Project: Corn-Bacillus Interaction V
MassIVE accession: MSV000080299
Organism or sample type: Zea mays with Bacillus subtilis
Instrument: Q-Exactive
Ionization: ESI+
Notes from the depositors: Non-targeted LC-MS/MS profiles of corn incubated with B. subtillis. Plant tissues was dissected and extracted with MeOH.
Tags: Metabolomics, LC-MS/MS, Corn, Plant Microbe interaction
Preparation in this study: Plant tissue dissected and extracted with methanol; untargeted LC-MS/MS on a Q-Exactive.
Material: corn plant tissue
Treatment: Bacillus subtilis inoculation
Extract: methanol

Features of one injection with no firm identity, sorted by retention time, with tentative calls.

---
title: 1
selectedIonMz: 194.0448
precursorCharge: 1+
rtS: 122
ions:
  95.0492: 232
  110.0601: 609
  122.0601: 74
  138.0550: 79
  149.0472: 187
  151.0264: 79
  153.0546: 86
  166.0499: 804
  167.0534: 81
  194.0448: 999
Ion formula C9H8NO4+; adduct and structure open.
Candidates, with the chance of each: DIMBOA, COc1ccc2c(c1)OC(O)C(=O)N2O as [M+H-H2O]+: 30%; COc1ccc2c(c1)N(O)C(=O)C2=O as [M+H]+: 5%; something else: 65%
Peaks: 194.0448: precursor; 166.0499: C8H8NO3+ loss of CO; 149.0472: C8H7NO2+•; 138.0550: C7H8NO2+ loss of C2O2; 122.0601: C7H8NO+ loss of C2O3; 110.0601: C6H8NO+ loss of C3O3; 95.0492: C6H7O+ loss of C3HNO3

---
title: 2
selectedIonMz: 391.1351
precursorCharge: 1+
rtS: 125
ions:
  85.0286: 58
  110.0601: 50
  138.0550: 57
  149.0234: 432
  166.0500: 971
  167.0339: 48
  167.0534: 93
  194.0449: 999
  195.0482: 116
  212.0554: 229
Likely DIMBOA + O-Hex, COc1ccc2c(c1)OC(OC1OC(CO)C(O)C(O)C1O)C(=O)N2O or a close isomer (C15H19NO10, [M+NH4]+). Likely class: Organooxygen compounds.
Candidates for C15H19NO10 [M+NH4]+, with the chance of each: DIMBOA + O-Hex, COc1ccc2c(c1)OC(OC1OC(CO)C(O)C(O)C1O)C(=O)N2O: 90%; something else: 10%
Peaks: 212.0554: C9H10NO5+ loss of C6H13NO5; 194.0449: C9H8NO4+ loss of C6H15NO6; 167.0339: C8H7O4+; 166.0500: C8H8NO3+; 149.0234: C8H5O3+; 138.0550: C7H8NO2+; 110.0601: C6H8NO+; 85.0286: C4H5O2+

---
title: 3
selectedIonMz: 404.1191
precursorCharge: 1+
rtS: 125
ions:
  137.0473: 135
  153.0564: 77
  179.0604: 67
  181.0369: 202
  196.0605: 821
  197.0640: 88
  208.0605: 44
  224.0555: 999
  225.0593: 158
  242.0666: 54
Tentatively COc1ccc2c(c1OC)OC(OC1OC(CO)C(O)C(O)C1O)C(=O)N2O or a related isomer (C16H21NO11, [M+H]+). Likely class: Organooxygen compounds.
Candidates for C16H21NO11 [M+H]+, with the chance of each: COc1ccc2c(c1OC)OC(OC1OC(CO)C(O)C(O)C1O)C(=O)N2O: 58%; COc1cc2c(cc1OC)N(O)C(=O)C(OC1OC(CO)C(O)C(O)C1O)O2 (in silico): 3%; something else: 39%
Peaks: 242.0666: C10H12NO6+ loss of C6H10O5; 224.0555: C10H10NO5+ loss of C6H12O6; 208.0605: C10H10NO4+ loss of C6H12O7; 196.0605: C9H10NO4+; 181.0369: C8H7NO4+•; 137.0473: C7H7NO2+•

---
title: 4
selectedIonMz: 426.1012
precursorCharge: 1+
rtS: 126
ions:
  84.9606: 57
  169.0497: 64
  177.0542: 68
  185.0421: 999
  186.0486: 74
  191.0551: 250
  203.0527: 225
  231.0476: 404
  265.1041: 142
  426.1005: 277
C16H21NNaO11+; most likely C16H21NO11 as [M+Na]+. No structure assigned. A better scan would help confirm this.
Candidates for C16H21NO11 [M+Na]+, with the chance of each: COc1ccc2c(c1OC)OC(OC1OC(CO)C(O)C(O)C1O)C(=O)N2O: 38%; COc1ccc2c(c1)OC(O)(C1(O)C(O)OC(CO)C(O)C1O)C(=O)N2OC: 4%; COc1cc2c(cc1OC)N(O)C(=O)C(OC1OC(CO)C(O)C(O)C1O)O2 (in silico): 3%; COc1c(CO)ccc2c1OC(OC1OC(CO)C(O)C(O)C1O)C(=O)N2O: 3%; something else: 52%
Peaks: 426.1005: precursor; 265.1041: C12H18NaO5+ loss of C4H3NO6; 231.0476: C7H12NaO7+ loss of C9H9NO4; 203.0527: C6H12NaO6+; 191.0551: C7H11O6+; 185.0421: C6H10NaO5+; 177.0542: C10H9O3+; 169.0497: C8H9O4+

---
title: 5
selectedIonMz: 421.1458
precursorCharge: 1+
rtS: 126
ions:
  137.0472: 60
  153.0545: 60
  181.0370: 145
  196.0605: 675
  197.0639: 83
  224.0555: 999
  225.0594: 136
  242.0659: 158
Likely COc1ccc2c(c1OC)OC(OC1OC(CO)C(O)C(O)C1O)C(=O)N2O or a close isomer (C16H21NO11, [M+NH4]+). Likely class: Organooxygen compounds.
Candidates for C16H21NO11 [M+NH4]+, with the chance of each: COc1ccc2c(c1OC)OC(OC1OC(CO)C(O)C(O)C1O)C(=O)N2O: 72%; something else: 28%
Peaks: 242.0659: C10H12NO6+ loss of C6H13NO5; 224.0555: C10H10NO5+ loss of C6H15NO6; 196.0605: C9H10NO4+; 181.0370: C8H7NO4+•; 153.0545: C8H9O3+

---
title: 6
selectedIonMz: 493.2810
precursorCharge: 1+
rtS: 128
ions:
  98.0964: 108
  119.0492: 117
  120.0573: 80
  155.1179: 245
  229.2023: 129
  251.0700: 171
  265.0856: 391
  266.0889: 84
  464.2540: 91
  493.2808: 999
Tentatively O=C1C2c3cc(ccc3OC2c2ccc(O)cc2)C2CC(O)=NCCCN1CCCCNCCCN2 or a related isomer (C28H36N4O4, [M+H]+). Likely class: 2-arylbenzofuran flavonoids.
Candidates for C28H36N4O4 [M+H]+, with the chance of each: O=C1C2c3cc(ccc3OC2c2ccc(O)cc2)C2CC(O)=NCCCN1CCCCNCCCN2: 35%; O=C1CC2NCCCNCCCCN(CCCN1)C(=O)C=Cc1ccc(O)c(c1)Oc1ccc2cc1: 12%; O=C1CC2NCCCNCCCCN(CCCN1)C(=O)C1c3c(cccc32)OC1c1ccc(O)cc1: 11%; O=C1CC2NCCCCNCCCN(CCCN1)C(=O)C1c3cc2ccc3OC1c1ccc(O)cc1: 6%; something else: 36%
Peaks: 493.2808: precursor; 464.2540: C27H34N3O4+ loss of CH3N; 265.0856: C17H13O3+; 251.0700: C16H11O3+; 229.2023: C11H25N4O+; 155.1179: C8H15N2O+; 120.0573: C8H8O+•; 119.0492: C8H7O+; 98.0964: C6H12N+

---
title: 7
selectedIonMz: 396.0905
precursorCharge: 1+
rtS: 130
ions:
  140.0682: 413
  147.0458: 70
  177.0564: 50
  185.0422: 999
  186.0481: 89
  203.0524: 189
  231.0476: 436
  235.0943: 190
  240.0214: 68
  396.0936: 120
Tentatively DIMBOA + O-Hex, COc1ccc2c(c1)OC(OC1OC(CO)C(O)C(O)C1O)C(=O)N2O or a related isomer (C15H19NO10, [M+Na]+).
Candidates for C15H19NO10 [M+Na]+, with the chance of each: DIMBOA + O-Hex, COc1ccc2c(c1)OC(OC1OC(CO)C(O)C(O)C1O)C(=O)N2O: 46%; something else: 54%
Peaks: 396.0936: precursor; 235.0943: C11H16NaO4+ loss of C4H3NO6; 231.0476: C7H12NaO7+ loss of C8H7NO3; 203.0524: C6H12NaO6+ loss of C9H7NO4; 185.0422: C6H10NaO5+; 140.0682: C5H11NNaO2+

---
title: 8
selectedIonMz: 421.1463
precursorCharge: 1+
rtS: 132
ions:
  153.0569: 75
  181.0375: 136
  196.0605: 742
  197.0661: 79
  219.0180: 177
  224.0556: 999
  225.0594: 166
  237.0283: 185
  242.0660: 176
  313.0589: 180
Tentatively COc1ccc2c(c1OC)OC(OC1OC(CO)C(O)C(O)C1O)C(=O)N2O or a related isomer (C16H21NO11, [M+NH4]+). Likely class: Organooxygen compounds.
Candidates for C16H21NO11 [M+NH4]+, with the chance of each: COc1ccc2c(c1OC)OC(OC1OC(CO)C(O)C(O)C1O)C(=O)N2O: 69%; something else: 31%
Peaks: 242.0660: C10H12NO6+ loss of C6H13NO5; 224.0556: C10H10NO5+ loss of C6H15NO6; 196.0605: C9H10NO4+; 181.0375: C8H7NO4+•

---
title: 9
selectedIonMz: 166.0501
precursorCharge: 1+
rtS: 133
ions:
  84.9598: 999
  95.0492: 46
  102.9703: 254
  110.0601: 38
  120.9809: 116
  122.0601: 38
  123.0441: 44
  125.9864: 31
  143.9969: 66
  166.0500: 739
Ion formula C8H8NO3+; adduct and structure open. May be an in-source fragment. Some main peaks are unassigned, so the spectrum may be mixed.

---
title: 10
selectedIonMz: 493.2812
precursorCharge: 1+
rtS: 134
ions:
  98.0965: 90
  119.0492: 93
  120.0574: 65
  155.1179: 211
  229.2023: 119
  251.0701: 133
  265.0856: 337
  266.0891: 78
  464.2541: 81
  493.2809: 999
Tentatively O=C1C2c3cc(ccc3OC2c2ccc(O)cc2)C2CC(O)=NCCCN1CCCCNCCCN2 or a related isomer (C28H36N4O4, [M+H]+). Likely class: 2-arylbenzofuran flavonoids.
Candidates for C28H36N4O4 [M+H]+, with the chance of each: O=C1C2c3cc(ccc3OC2c2ccc(O)cc2)C2CC(O)=NCCCN1CCCCNCCCN2: 35%; O=C1CC2NCCCNCCCCN(CCCN1)C(=O)C=Cc1ccc(O)c(c1)Oc1ccc2cc1: 12%; O=C1CC2NCCCNCCCCN(CCCN1)C(=O)C1c3c(cccc32)OC1c1ccc(O)cc1: 11%; O=C1CC2NCCCCNCCCN(CCCN1)C(=O)C1c3cc2ccc3OC1c1ccc(O)cc1: 6%; something else: 36%
Peaks: 493.2809: precursor; 464.2541: C27H34N3O4+ loss of CH3N; 265.0856: C17H13O3+; 251.0701: C16H11O3+; 229.2023: C11H25N4O+; 155.1179: C8H15N2O+; 120.0574: C8H8O+•; 119.0492: C8H7O+; 98.0965: C6H12N+

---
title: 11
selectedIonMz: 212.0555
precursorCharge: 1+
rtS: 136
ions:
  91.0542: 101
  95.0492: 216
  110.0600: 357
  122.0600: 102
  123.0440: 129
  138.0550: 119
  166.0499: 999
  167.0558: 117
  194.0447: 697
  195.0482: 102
Likely DIMBOA, COc1ccc2c(c1)OC(O)C(=O)N2O (C9H9NO5, [M+H]+). Likely class: Benzoxazines.
Candidates for C9H9NO5 [M+H]+, with the chance of each: DIMBOA, COc1ccc2c(c1)OC(O)C(=O)N2O: 79%; something else: 21%
Peaks: 194.0447: C9H8NO4+ loss of H2O; 166.0499: C8H8NO3+ loss of CH2O2; 138.0550: C7H8NO2+ loss of C2H2O3; 123.0440: C7H7O2+ loss of C2H3NO3; 122.0600: C7H8NO+ loss of C2H2O4; 110.0600: C6H8NO+ loss of C3H2O4; 95.0492: C6H7O+ loss of C3H3NO4; 91.0542: C7H7+ loss of C2H3NO5

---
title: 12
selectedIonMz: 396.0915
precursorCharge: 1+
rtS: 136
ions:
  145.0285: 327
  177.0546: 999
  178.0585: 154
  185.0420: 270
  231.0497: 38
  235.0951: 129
Tentatively DIMBOA + O-Hex, COc1ccc2c(c1)OC(OC1OC(CO)C(O)C(O)C1O)C(=O)N2O or a related isomer (C15H19NO10, [M+Na]+). A better scan would help confirm this.
Candidates for C15H19NO10 [M+Na]+, with the chance of each: DIMBOA + O-Hex, COc1ccc2c(c1)OC(OC1OC(CO)C(O)C(O)C1O)C(=O)N2O: 66%; something else: 34%
Peaks: 235.0951: C11H16NaO4+ loss of C4H3NO6; 185.0420: C6H10NaO5+; 177.0546: C10H9O3+; 145.0285: C9H5O2+

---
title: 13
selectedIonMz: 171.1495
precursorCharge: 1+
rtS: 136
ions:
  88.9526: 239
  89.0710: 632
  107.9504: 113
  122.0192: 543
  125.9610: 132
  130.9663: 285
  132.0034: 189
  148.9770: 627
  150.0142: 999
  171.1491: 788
Ion formula probably C9H19N2O+. This ion alone may not settle the call. Some main peaks are unassigned, so the spectrum may be mixed.

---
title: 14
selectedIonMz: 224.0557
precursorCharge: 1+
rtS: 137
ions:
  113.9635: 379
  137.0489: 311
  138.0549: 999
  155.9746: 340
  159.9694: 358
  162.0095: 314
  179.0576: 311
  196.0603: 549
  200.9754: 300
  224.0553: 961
Ion formula probably C10H10NO5+.

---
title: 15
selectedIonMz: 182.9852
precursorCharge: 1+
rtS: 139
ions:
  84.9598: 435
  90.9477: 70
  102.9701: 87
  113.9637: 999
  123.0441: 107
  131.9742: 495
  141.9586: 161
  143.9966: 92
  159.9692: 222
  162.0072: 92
Likely inorganic or metal-containing ion.
